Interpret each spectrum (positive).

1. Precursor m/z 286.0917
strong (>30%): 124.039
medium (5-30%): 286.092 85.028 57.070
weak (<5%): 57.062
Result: C12H16NO7+; most likely C12H15NO7 as [M+H]+. No structure assigned. RT = 129 s.
Structure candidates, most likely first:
  O=C(OC1OC(CO)C(O)C(O)C1O)c1cccnc1 as [M+H]+ (in silico): 0.09
  Buchananine, O=C(OCC1OC(O)C(O)C(O)C1O)c1cccnc1 as [M+H]+: 0.06
  N-Glucosylnicotinate, O=C(O)c1ccc[n+](C2OC(CO)C(O)C(O)C2O)c1 as [M]+: 0.06
  (2,3,4,5,6-pentahydroxycyclohexyl) pyridine-3-carboxylate, O=C(OC1C(O)C(O)C(O)C(O)C1O)c1cccnc1 as [M+H]+: 0.05
  O=C(OC1C(O)C(O)OC(CO)C1O)c1cccnc1 as [M+H]+: 0.04
  none of these: 0.70
Fragment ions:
  286.092: C12H16NO7+ (precursor)
  124.039: C6H6NO2+
  85.028: C4H5O2+
  57.070: C4H9+

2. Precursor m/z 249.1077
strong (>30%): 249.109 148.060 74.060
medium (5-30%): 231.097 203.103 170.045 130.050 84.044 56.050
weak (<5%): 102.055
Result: Tentatively Thr-Glu, CC(O)C(N)C(=O)NC(CCC(=O)O)C(=O)O or a related isomer (C9H16N2O6, [M+H]+). RT = 129 s.
Structure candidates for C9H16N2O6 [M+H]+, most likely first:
  Thr-Glu, CC(O)C(N)C(=O)NC(CCC(=O)O)C(=O)O: 0.53
  none of these: 0.47
Fragment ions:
  249.109: C9H17N2O6+ (precursor)
  231.097: C9H15N2O5+ (loss of H2O)
  203.103: C8H15N2O4+ (loss of CH2O2)
  170.045: C7H8NO4+ (loss of C2H9NO2)
  148.060: C5H10NO4+
  130.050: C5H8NO3+
  102.055: C4H8NO2+
  84.044: C4H6NO+
  74.060: C3H8NO+
  56.050: C3H6N+

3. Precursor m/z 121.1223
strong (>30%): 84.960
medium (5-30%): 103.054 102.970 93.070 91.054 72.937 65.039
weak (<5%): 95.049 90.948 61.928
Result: The ion is C6H17O2+. Another ion of the same compound would help confirm this. Much of the strong signal is not assigned to this ion. RT = 130 s

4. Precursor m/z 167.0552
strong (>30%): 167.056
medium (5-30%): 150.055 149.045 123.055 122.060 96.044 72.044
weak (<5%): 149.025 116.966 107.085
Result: Ion formula probably C6H15OS2+. This scan alone may not settle the call. RT = 130 s

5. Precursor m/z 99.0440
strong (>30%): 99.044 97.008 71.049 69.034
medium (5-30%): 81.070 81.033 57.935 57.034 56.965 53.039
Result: The ion is C5H7O2+. RT = 130 s.
Structure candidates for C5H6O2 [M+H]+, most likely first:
  Furfuryl alcohol, OCc1ccco1: 0.06
  2-oxopent-3-enal, CC=CC(=O)C=O: 0.06
  2H-pyran-5-one, O=C1C=CCOC1: 0.03
  none of these: 0.85
Fragment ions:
  99.044: C5H7O2+ (precursor)
  81.033: C5H5O+ (loss of H2O)
  71.049: C4H7O+ (loss of CO)
  69.034: C4H5O+ (loss of CH2O)
  57.034: C3H5O+ (loss of C2H2O)
  53.039: C4H5+ (loss of CH2O2)

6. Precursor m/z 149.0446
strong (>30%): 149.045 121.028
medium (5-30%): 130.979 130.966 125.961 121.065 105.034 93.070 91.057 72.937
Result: Formula: undetermined. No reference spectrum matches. RT = 131 s

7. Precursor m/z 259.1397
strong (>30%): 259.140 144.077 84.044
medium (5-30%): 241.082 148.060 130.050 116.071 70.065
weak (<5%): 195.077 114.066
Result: C10H19N4O4+; most likely C10H18N4O4 as [M+H]+. No structure assigned. Class: Carboxylic acids and derivatives. RT = 133 s.
Fragment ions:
  259.140: C10H19N4O4+ (precursor)
  195.077: C9H11N2O3+ (loss of CH8N2O)
  148.060: C5H10NO4+
  144.077: C5H10N3O2+
  130.050: C5H8NO3+
  116.071: C5H10NO2+
  114.066: C4H8N3O+
  84.044: C4H6NO+
  70.065: C4H8N+

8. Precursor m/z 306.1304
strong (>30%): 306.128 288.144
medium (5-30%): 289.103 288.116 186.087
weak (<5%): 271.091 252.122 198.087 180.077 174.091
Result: Ion formula probably C11H20N3O7+. This scan alone may not settle the call. RT = 133 s

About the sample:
Source: Homo sapiens
Sample: method: LC-MS/MS positive, data-dependent MS2 setting IE0; extract: wet; material: stool; treatment: vegan diet
Data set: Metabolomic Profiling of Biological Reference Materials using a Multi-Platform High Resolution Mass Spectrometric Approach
